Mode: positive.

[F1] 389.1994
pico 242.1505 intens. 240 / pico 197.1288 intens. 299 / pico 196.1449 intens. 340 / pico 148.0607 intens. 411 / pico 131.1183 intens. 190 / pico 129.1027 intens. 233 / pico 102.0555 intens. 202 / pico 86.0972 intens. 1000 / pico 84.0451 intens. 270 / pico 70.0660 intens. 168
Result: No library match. No confident formula. Low-mass fragments fit 131.1183 C6H15N2O+, 129.1027 C6H13N2O+, 102.0555 C4H8NO2+, 86.0972 C5H12N+, 84.0451 C4H6NO+, 70.0660 C4H8N+. Often a marker: 86.0972 (leucine or isoleucine immonium), 84.0451 (glutamate or glutamine fragment), 70.0660 (proline immonium); isomers are possible. Eluted at 61 s.

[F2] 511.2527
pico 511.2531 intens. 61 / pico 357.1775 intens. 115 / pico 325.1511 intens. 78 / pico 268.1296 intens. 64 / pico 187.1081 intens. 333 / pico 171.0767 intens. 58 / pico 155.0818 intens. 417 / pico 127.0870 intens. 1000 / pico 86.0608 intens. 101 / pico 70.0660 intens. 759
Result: Tentatively CC(NC(=O)C1CCCN1C(=O)CNC(=O)C1CC(O)CN1C(=O)C1CCCN1C(=O)CN)C(=O)O or a related isomer (C22H34N6O8, [M+H]+). Eluted at 61 s.
Chance of each structure for C22H34N6O8 [M+H]+: CC(NC(=O)C1CCCN1C(=O)CNC(=O)C1CC(O)CN1C(=O)C1CCCN1C(=O)CN)C(=O)O (65%); something else (35%)
Peak formulas, by exact mass: m/z 511.2531 precursor; m/z 357.1775 C15H25N4O6+; m/z 325.1511 C14H21N4O5+; m/z 268.1296 C12H18N3O4+; m/z 187.1081 C8H15N2O3+; m/z 171.0767 C7H11N2O3+; m/z 155.0818 C7H11N2O2+; m/z 127.0870 C6H11N2O+; m/z 86.0608 C4H8NO+; m/z 70.0660 C4H8N+

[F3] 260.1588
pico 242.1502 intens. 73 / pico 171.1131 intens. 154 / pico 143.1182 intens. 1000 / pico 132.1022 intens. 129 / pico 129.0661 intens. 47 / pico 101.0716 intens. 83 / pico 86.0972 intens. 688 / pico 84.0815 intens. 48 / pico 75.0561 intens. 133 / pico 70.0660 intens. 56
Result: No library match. No confident formula. Low-mass fragments fit 143.1182 C7H15N2O+, 132.1022 C6H14NO2+, 86.0972 C5H12N+, 75.0561 C2H7N2O+. Often a marker: 86.0972 (leucine or isoleucine immonium); isomers are possible. Eluted at 62 s.

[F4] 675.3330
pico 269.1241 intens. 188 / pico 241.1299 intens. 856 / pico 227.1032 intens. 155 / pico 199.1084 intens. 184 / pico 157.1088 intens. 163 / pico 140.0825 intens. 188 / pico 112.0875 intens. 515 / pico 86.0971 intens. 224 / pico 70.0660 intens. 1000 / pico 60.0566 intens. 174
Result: Tentatively CC(C)CC(NC(=O)C(CCC(=O)O)NC(=O)C(N)CCCN=C(N)N)C(=O)NC(CCC(=O)O)C(=O)NC(CCC(=O)O)C(=O)O or a related isomer (C27H46N8O12, [M+H]+). Class: Polypeptides. Eluted at 63 s.
Peak formulas, by exact mass: m/z 227.1032 C10H15N2O4+; m/z 199.1084 C9H15N2O3+; m/z 157.1088 C6H13N4O+; m/z 140.0825 C6H10N3O+; m/z 112.0875 C5H10N3+; m/z 86.0971 C5H12N+; m/z 70.0660 C4H8N+

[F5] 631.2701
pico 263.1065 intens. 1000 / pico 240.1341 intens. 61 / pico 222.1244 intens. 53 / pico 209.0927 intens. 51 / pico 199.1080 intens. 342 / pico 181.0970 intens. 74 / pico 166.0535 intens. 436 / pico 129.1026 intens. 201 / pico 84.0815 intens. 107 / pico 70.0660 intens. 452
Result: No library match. No confident formula. Low-mass fragments fit 129.1026 C6H13N2O+, 84.0815 C5H10N+, 70.0660 C4H8N+. Often a marker: 70.0660 (proline immonium); isomers are possible. Eluted at 63 s.

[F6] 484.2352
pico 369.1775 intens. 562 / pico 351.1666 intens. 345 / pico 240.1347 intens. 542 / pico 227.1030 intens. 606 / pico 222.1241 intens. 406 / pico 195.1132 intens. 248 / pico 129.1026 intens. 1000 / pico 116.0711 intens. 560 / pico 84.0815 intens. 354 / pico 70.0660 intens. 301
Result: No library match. No confident formula. Low-mass fragments fit 129.1026 C6H13N2O+, 116.0711 C5H10NO2+, 84.0815 C5H10N+, 70.0660 C4H8N+. Often a marker: 84.0815 (lysine or pipecolate immonium), 70.0660 (proline immonium); isomers are possible. Eluted at 64 s.

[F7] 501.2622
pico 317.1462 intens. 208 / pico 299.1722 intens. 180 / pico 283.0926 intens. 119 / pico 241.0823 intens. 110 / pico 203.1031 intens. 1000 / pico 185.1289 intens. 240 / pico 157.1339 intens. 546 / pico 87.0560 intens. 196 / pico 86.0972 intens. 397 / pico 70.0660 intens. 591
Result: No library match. No confident formula. Low-mass fragments fit 157.1339 C8H17N2O+, 87.0560 C3H7N2O+, 86.0972 C5H12N+, 70.0660 C4H8N+. Often a marker: 86.0972 (leucine or isoleucine immonium), 70.0660 (proline immonium); isomers are possible. Eluted at 68 s.

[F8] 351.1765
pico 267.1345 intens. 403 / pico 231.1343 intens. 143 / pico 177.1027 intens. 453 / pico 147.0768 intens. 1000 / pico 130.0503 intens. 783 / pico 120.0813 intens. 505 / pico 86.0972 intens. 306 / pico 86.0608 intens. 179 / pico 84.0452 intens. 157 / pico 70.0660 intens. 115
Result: Ion C14H27N2O8+, likely [M+H]+ of C14H26N2O8; structure open. This scan alone may not settle the call. Eluted at 70 s.
Peak formulas, by exact mass: m/z 267.1345 C13H19N2O4+; m/z 231.1343 C10H19N2O4+; m/z 177.1027 C10H13N2O+; m/z 147.0768 C5H11N2O3+; m/z 130.0503 C5H8NO3+; m/z 120.0813 C8H10N+; m/z 86.0972 C5H12N+; m/z 86.0608 C4H8NO+; m/z 84.0452 C4H6NO+; m/z 70.0660 C4H8N+

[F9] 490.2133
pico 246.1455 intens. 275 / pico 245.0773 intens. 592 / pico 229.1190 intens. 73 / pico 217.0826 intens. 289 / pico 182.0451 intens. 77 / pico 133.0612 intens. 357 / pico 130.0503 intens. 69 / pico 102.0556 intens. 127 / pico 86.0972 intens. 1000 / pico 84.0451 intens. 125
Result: Likely magnesium adduct ion: MgC18H34N4O10+. Eluted at 72 s.

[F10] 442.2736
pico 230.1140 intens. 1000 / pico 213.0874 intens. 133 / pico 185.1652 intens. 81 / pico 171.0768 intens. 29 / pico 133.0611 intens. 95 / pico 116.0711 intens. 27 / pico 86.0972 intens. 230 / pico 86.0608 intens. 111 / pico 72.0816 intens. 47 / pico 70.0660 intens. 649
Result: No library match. Candidate ion formulas, none certain: C22H40N3O4S+, score 0.57. Top candidate: [M+H]+ of C22H39N3O4S. If C22H40N3O4S+: fragments: 230.1140 C9H16N3O4+, 213.0874 C9H13N2O4+, 185.1652 C10H21N2O+, 133.0611 C4H9N2O3+, 86.0972 C5H12N+, 86.0608 C4H8NO+, 72.0816 C4H10N+, 70.0660 C4H8N+. Eluted at 73 s.

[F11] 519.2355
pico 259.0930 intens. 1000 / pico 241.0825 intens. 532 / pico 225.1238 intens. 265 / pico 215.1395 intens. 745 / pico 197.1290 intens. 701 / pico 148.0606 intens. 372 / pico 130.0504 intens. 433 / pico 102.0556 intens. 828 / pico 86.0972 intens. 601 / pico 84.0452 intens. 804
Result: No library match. Candidate ion formulas, none certain: C26H35N2O9+, score 0.10. Low-mass fragments fit 130.0504 C5H8NO3+, 102.0556 C4H8NO2+, 86.0972 C5H12N+, 84.0452 C4H6NO+. Often a marker: 86.0972 (leucine or isoleucine immonium), 84.0452 (glutamate or glutamine fragment); isomers are possible. Eluted at 74 s.

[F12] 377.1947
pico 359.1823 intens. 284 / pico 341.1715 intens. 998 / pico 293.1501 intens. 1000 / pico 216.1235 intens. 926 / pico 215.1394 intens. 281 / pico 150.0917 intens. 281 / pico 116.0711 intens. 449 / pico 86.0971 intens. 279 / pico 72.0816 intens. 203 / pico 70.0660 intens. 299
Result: Ion C16H29N2O8+, likely [M+H]+ of C16H28N2O8; structure open. Eluted at 74 s.
Chance of each structure for C16H28N2O8 [M+H]+: CC(C)C(NCC(=O)C(O)C(O)C(O)CO)C(=O)N1CCCC1C(=O)O (in silico) (9%); CC(C)C(NCC1(O)OC(CO)C(O)C1O)C(=O)N1CCCC1C(=O)O (in silico) (5%); something else (86%)
Peak formulas, by exact mass: m/z 359.1823 C16H27N2O7+; m/z 341.1715 C16H25N2O6+; m/z 293.1501 C15H21N2O4+; m/z 216.1235 C10H18NO4+; m/z 215.1394 C10H19N2O3+; m/z 150.0917 C9H12NO+; m/z 116.0711 C5H10NO2+; m/z 86.0971 C5H12N+; m/z 72.0816 C4H10N+; m/z 70.0660 C4H8N+

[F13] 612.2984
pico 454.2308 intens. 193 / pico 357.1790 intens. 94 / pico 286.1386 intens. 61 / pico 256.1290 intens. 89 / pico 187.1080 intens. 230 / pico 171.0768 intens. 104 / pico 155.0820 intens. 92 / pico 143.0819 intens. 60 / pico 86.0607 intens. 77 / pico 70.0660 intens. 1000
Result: Ion C26H42N7O10+, likely [M+H]+ of C26H41N7O10; structure open. Class: Polypeptides. Eluted at 74 s.
Peak formulas, by exact mass: m/z 454.2308 C20H32N5O7+; m/z 256.1290 C11H18N3O4+; m/z 187.1080 C8H15N2O3+; m/z 171.0768 C7H11N2O3+; m/z 155.0820 C7H11N2O2+; m/z 143.0819 C6H11N2O2+; m/z 86.0607 C4H8NO+; m/z 70.0660 C4H8N+

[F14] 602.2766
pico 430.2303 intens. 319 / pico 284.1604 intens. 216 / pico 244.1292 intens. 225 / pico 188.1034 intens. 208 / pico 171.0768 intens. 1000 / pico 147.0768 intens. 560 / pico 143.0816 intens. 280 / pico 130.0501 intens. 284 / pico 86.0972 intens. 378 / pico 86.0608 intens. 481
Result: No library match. No confident formula. Low-mass fragments fit 171.0768 C7H11N2O3+, 147.0768 C5H11N2O3+, 143.0816 C6H11N2O2+, 130.0501 C5H8NO3+, 86.0972 C5H12N+, 86.0608 C4H8NO+. Often a marker: 86.0972 (leucine or isoleucine immonium); isomers are possible. Eluted at 74 s.

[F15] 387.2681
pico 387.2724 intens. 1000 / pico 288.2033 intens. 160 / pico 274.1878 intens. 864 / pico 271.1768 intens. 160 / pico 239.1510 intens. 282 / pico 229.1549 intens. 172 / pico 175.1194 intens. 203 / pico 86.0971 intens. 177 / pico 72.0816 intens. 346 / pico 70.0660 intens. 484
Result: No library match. No confident formula. Low-mass fragments fit 86.0971 C5H12N+, 72.0816 C4H10N+, 70.0660 C4H8N+. Often a marker: 86.0971 (leucine or isoleucine immonium), 70.0660 (proline immonium); isomers are possible. Eluted at 76 s.

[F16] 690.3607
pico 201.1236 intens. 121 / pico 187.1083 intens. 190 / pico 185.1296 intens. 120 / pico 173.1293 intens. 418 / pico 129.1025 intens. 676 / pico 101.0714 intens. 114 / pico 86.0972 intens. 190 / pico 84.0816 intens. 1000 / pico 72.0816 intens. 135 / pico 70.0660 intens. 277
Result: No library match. Candidate ion formulas, none certain: C35H52N3O11+, score 0.11. Low-mass fragments fit 173.1293 C8H17N2O2+, 129.1025 C6H13N2O+, 101.0714 C4H9N2O+, 86.0972 C5H12N+, 84.0816 C5H10N+, 72.0816 C4H10N+, 70.0660 C4H8N+. Often a marker: 86.0972 (leucine or isoleucine immonium), 84.0816 (lysine or pipecolate immonium), 70.0660 (proline immonium); isomers are possible. Eluted at 76 s.

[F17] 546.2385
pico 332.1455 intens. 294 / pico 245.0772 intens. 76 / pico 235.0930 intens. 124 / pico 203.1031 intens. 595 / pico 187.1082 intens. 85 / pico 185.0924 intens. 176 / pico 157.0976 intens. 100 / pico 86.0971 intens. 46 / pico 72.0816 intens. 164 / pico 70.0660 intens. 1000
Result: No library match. No confident formula. Low-mass fragments fit 157.0976 C7H13N2O2+, 72.0816 C4H10N+, 70.0660 C4H8N+. Often a marker: 70.0660 (proline immonium); isomers are possible. Eluted at 77 s.

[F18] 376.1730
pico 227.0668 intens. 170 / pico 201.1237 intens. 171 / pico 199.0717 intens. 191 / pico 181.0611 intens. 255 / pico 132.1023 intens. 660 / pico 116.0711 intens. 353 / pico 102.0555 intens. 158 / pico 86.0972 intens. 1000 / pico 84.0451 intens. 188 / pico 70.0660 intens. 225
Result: Tentatively Glu-Asp-Ile, CCC(C)C(NC(=O)C(CC(=O)O)NC(=O)C(N)CCC(=O)O)C(=O)O or a related isomer (C15H25N3O8, [M+H]+). Eluted at 78 s.
Chance of each structure for C15H25N3O8 [M+H]+: Glu-Asp-Ile, CCC(C)C(NC(=O)C(CC(=O)O)NC(=O)C(N)CCC(=O)O)C(=O)O (27%); Glu-Asp-Leu, CC(C)CC(NC(=O)C(CC(=O)O)NC(=O)C(N)CCC(=O)O)C(=O)O (8%); something else (65%)
Peak formulas, by exact mass: m/z 227.0668 C9H11N2O5+; m/z 201.1237 C9H17N2O3+; m/z 199.0717 C8H11N2O4+; m/z 181.0611 C8H9N2O3+; m/z 132.1023 C6H14NO2+; m/z 116.0711 C5H10NO2+; m/z 102.0555 C4H8NO2+; m/z 86.0972 C5H12N+; m/z 84.0451 C4H6NO+; m/z 70.0660 C4H8N+

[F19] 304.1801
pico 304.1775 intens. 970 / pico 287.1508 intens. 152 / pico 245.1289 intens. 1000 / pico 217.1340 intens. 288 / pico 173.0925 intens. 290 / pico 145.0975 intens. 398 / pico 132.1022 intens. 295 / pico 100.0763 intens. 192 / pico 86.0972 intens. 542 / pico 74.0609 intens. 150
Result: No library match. No confident formula. Low-mass fragments fit 145.0975 C6H13N2O2+, 132.1022 C6H14NO2+, 100.0763 C5H10NO+, 86.0972 C5H12N+, 74.0609 C3H8NO+. Often a marker: 86.0972 (leucine or isoleucine immonium); isomers are possible. Eluted at 79 s.

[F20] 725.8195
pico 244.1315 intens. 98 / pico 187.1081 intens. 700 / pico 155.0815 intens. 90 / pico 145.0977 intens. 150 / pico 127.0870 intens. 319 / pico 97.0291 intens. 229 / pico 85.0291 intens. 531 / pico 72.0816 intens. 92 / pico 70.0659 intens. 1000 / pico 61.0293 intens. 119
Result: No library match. No confident formula. Low-mass fragments fit 145.0977 C6H13N2O2+, 127.0870 C6H11N2O+, 97.0291 C5H5O2+, 85.0291 C4H5O2+, 72.0816 C4H10N+, 70.0659 C4H8N+, 61.0293 C2H5O2+. Often a marker: 70.0659 (proline immonium); isomers are possible. Eluted at 81 s.

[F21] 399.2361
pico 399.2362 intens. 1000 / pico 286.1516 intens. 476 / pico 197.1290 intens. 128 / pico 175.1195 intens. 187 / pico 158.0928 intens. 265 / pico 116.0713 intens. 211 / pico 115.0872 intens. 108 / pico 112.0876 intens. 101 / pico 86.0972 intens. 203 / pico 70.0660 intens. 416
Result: Likely magnesium adduct ion: MgC18H35N2O6+. Eluted at 85 s.

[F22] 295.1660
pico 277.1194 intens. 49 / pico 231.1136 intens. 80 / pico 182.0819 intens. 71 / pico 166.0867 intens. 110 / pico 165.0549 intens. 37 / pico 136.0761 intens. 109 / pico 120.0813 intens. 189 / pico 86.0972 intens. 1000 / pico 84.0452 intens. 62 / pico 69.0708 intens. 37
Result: Tentatively H-Leu-Tyr-OH, CC(C)CC(N)C(=O)NC(Cc1ccc(O)cc1)C(=O)O or a related isomer (C15H22N2O4, [M+H]+). Eluted at 86 s.
Chance of each structure for C15H22N2O4 [M+H]+: H-Leu-Tyr-OH, CC(C)CC(N)C(=O)NC(Cc1ccc(O)cc1)C(=O)O (56%); Ile-Tyr, CCC(C)C(N)C(=O)NC(Cc1ccc(O)cc1)C(=O)O (11%); something else (33%)
Peak formulas, by exact mass: m/z 231.1136 C13H15N2O2+; m/z 182.0819 C9H12NO3+; m/z 166.0867 C9H12NO2+; m/z 136.0761 C8H10NO+; m/z 120.0813 C8H10N+; m/z 86.0972 C5H12N+; m/z 84.0452 C4H6NO+

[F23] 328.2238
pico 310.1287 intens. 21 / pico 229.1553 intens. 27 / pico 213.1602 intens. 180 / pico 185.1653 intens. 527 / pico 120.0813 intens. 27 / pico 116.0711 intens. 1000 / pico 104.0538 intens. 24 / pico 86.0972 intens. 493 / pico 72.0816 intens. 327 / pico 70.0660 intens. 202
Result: Tentatively Leu-Val-Pro, CC(C)CC(N)C(=O)NC(C(=O)N1CCCC1C(=O)O)C(C)C or a related isomer (C16H29N3O4, [M+H]+). Eluted at 88 s.
Chance of each structure for C16H29N3O4 [M+H]+: Ile-Val-Pro, CCC(C)C(N)C(=O)NC(C(=O)N1CCCC1C(=O)O)C(C)C (10%); Val-Ile-Pro, CCC(C)C(NC(=O)C(N)C(C)C)C(=O)N1CCCC1C(=O)O (8%); Leu-Val-Pro, CC(C)CC(N)C(=O)NC(C(=O)N1CCCC1C(=O)O)C(C)C (6%); Val-Leu-Pro, CC(C)CC(NC(=O)C(N)C(C)C)C(=O)N1CCCC1C(=O)O (4%); something else (72%)
Peak formulas, by exact mass: m/z 213.1602 C11H21N2O2+; m/z 185.1653 C10H21N2O+; m/z 116.0711 C5H10NO2+; m/z 86.0972 C5H12N+; m/z 72.0816 C4H10N+; m/z 70.0660 C4H8N+

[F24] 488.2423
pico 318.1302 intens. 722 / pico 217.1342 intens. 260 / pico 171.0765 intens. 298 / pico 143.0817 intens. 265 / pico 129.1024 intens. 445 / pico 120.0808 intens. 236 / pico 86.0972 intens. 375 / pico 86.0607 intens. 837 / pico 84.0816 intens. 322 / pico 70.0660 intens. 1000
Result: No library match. Candidate ion formulas, none certain: C22H38N3O7S+, score 0.11. Low-mass fragments fit 171.0765 C7H11N2O3+, 143.0817 C6H11N2O2+, 129.1024 C6H13N2O+, 120.0808 C8H10N+, 86.0972 C5H12N+, 86.0607 C4H8NO+, 84.0816 C5H10N+, 70.0660 C4H8N+. Often a marker: 120.0808 (phenylalanine immonium), 86.0972 (leucine or isoleucine immonium), 84.0816 (lysine or pipecolate immonium); isomers are possible. Eluted at 88 s.

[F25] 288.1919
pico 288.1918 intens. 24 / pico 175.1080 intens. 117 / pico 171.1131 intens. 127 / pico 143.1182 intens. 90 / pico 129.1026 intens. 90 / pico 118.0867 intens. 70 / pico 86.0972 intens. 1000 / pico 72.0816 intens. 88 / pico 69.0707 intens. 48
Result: Tentatively Ile-Gly-Val, CCC(C)C(N)C(=O)NCC(=O)NC(C(=O)O)C(C)C or a related isomer (C13H25N3O4, [M+H]+). Class: Polypeptides. Eluted at 90 s.
Chance of each structure for C13H25N3O4 [M+H]+: Ile-Gly-Val, CCC(C)C(N)C(=O)NCC(=O)NC(C(=O)O)C(C)C (57%); Leu-Gly-Val, CC(C)CC(N)C(=O)NCC(=O)NC(C(=O)O)C(C)C (6%); something else (37%)
Peak formulas, by exact mass: m/z 288.1918 precursor; m/z 175.1080 C7H15N2O3+; m/z 171.1131 C8H15N2O2+; m/z 143.1182 C7H15N2O+; m/z 129.1026 C6H13N2O+; m/z 118.0867 C5H12NO2+; m/z 86.0972 C5H12N+; m/z 72.0816 C4H10N+; m/z 69.0707 C5H9+

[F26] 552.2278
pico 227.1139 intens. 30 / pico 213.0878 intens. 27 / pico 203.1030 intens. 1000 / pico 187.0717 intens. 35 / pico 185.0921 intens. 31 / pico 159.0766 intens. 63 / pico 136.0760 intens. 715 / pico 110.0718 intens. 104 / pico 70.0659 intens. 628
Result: Tentatively CC(NC(=O)C(N)CC(=O)O)C(=O)NC(Cc1ccc(O)cc1)C(=O)N1CCCC1C(=O)NC(CO)C(=O)O or a related isomer (C24H33N5O10, [M+H]+). Eluted at 92 s.
Chance of each structure for C24H33N5O10 [M+H]+: CC(NC(=O)C(N)CC(=O)O)C(=O)NC(Cc1ccc(O)cc1)C(=O)N1CCCC1C(=O)NC(CO)C(=O)O (24%); NCC(=O)NC(CCC(=O)O)C(=O)NC(Cc1ccc(O)cc1)C(=O)N1CCCC1C(=O)NC(CO)C(=O)O (in silico) (3%); something else (73%)
Peak formulas, by exact mass: m/z 203.1030 C8H15N2O4+; m/z 159.0766 C6H11N2O3+; m/z 136.0760 C8H10NO+; m/z 110.0718 C5H8N3+; m/z 70.0659 C4H8N+

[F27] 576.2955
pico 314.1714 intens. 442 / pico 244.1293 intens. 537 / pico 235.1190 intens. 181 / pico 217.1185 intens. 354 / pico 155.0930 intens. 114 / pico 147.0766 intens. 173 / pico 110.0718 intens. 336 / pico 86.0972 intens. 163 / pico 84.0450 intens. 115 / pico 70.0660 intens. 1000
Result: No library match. No confident formula. Low-mass fragments fit 155.0930 C6H11N4O+, 147.0766 C5H11N2O3+, 110.0718 C5H8N3+, 86.0972 C5H12N+, 84.0450 C4H6NO+, 70.0660 C4H8N+. Often a marker: 110.0718 (histidine immonium), 86.0972 (leucine or isoleucine immonium), 70.0660 (proline immonium); isomers are possible. Eluted at 94 s.

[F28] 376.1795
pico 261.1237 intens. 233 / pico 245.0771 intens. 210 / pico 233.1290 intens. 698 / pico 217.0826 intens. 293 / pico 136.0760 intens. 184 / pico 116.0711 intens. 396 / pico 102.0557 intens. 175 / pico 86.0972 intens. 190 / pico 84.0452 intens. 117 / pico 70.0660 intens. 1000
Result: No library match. No confident formula. Low-mass fragments fit 136.0760 C8H10NO+, 116.0711 C5H10NO2+, 102.0557 C4H8NO2+, 86.0972 C5H12N+, 84.0452 C4H6NO+, 70.0660 C4H8N+. Often a marker: 136.0760 (tyrosine immonium), 86.0972 (leucine or isoleucine immonium), 70.0660 (proline immonium); isomers are possible. Eluted at 94 s.

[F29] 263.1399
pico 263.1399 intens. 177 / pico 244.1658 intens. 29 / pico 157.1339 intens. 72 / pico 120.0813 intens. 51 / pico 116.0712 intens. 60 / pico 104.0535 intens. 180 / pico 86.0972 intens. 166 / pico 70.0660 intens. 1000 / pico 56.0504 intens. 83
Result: Tentatively Prolylyphenylalanine, O=C(O)C(Cc1ccccc1)NC(=O)C1CCCN1 or a related isomer (C14H18N2O3, [M+H]+). Class: Carboxylic acids and derivatives. This scan alone may not settle the call. Eluted at 94 s.
Chance of each structure for C14H18N2O3 [M+H]+: Prolylyphenylalanine, O=C(O)C(Cc1ccccc1)NC(=O)C1CCCN1 (67%); something else (33%)
Peak formulas, by exact mass: m/z 263.1399 precursor; m/z 120.0813 C8H10N+; m/z 116.0712 C5H10NO2+; m/z 86.0972 C5H12N+; m/z 70.0660 C4H8N+; m/z 56.0504 C3H6N+

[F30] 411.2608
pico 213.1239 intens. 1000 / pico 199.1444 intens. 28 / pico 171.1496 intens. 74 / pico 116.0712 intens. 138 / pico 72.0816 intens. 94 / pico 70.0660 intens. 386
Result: Likely CC(C)C(N)C(=O)NC(C(=O)N1CCCC1C(=O)N1CCCC1C(=O)O)C(C)C or a close isomer (C20H34N4O5, [M+H]+). Class: Polypeptides. Eluted at 94 s.
Chance of each structure for C20H34N4O5 [M+H]+: CC(C)C(N)C(=O)NC(C(=O)N1CCCC1C(=O)N1CCCC1C(=O)O)C(C)C (76%); something else (24%)
Peak formulas, by exact mass: m/z 213.1239 C10H17N2O3+; m/z 171.1496 C9H19N2O+; m/z 116.0712 C5H10NO2+; m/z 72.0816 C4H10N+; m/z 70.0660 C4H8N+

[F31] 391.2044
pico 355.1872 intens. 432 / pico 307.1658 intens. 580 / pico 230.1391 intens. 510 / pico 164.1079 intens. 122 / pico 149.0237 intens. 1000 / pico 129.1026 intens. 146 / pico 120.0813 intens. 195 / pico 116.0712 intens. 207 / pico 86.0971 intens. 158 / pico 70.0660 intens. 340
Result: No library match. No confident formula. Low-mass fragments fit 164.1079 C10H14NO+, 129.1026 C6H13N2O+, 120.0813 C8H10N+, 116.0712 C5H10NO2+, 86.0971 C5H12N+, 70.0660 C4H8N+. Often a marker: 120.0813 (phenylalanine immonium), 86.0971 (leucine or isoleucine immonium), 70.0660 (proline immonium); isomers are possible. Eluted at 95 s.

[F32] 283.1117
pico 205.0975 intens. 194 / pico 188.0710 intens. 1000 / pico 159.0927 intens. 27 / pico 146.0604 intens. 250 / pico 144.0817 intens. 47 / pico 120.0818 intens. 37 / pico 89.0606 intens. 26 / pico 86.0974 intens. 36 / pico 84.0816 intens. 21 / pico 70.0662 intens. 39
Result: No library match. Candidate ion formulas, none certain: C13H19N2O3S+, score 0.59. Top candidate: [M+H]+ of C13H18N2O3S. If C13H19N2O3S+: fragments: 205.0975 C11H13N2O2+, 188.0710 C11H10NO2+, 146.0604 C9H8NO+, 144.0817 C10H10N+. Eluted at 101 s.

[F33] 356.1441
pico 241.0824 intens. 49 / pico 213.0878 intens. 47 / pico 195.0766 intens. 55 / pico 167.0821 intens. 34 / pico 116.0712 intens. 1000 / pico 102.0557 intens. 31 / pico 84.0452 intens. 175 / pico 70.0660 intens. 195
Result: Ion C15H22N3O7+, likely [M+H]+ of C15H21N3O7; structure open. Eluted at 104 s.
Chance of each structure: Glu-Glu-Pro, NC(CCC(=O)O)C(=O)NC(CCC(=O)O)C(=O)N1CCCC1C(=O)O as [M+H-H2O]+ (18%); O=C(O)CCC(NC(=O)C1CCC(=O)N1)C(=O)N1CCCC1C(=O)O as [M+H]+ (in silico) (13%); something else (69%)
Peak formulas, by exact mass: m/z 241.0824 C10H13N2O5+; m/z 213.0878 C9H13N2O4+; m/z 195.0766 C9H11N2O3+; m/z 116.0712 C5H10NO2+; m/z 84.0452 C4H6NO+; m/z 70.0660 C4H8N+

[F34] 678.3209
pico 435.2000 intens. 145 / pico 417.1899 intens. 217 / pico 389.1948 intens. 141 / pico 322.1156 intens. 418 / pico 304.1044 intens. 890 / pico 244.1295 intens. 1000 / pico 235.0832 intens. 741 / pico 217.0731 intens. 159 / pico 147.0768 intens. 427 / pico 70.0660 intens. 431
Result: Ion formula probably C29H44N9O10+. Class: Polypeptides. Eluted at 105 s.
Peak formulas, by exact mass: m/z 417.1899 C19H25N6O5+; m/z 389.1948 C18H25N6O4+; m/z 244.1295 C10H18N3O4+; m/z 235.0832 C10H11N4O3+; m/z 217.0731 C10H9N4O2+; m/z 147.0768 C5H11N2O3+; m/z 70.0660 C4H8N+

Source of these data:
Organism or sample type: Bacteroides vulgatus
Instrument: Q Exactive
Preparation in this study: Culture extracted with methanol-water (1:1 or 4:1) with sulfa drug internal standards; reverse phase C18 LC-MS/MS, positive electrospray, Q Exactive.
Extract: methanol-water 1:1
Time: 0 h
Method: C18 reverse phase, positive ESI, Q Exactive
Treatment: chemical mixture added
Strain: ATCC 8482
Dataset: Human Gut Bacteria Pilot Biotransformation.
Keywords: biotransformation, hamburger
Accession: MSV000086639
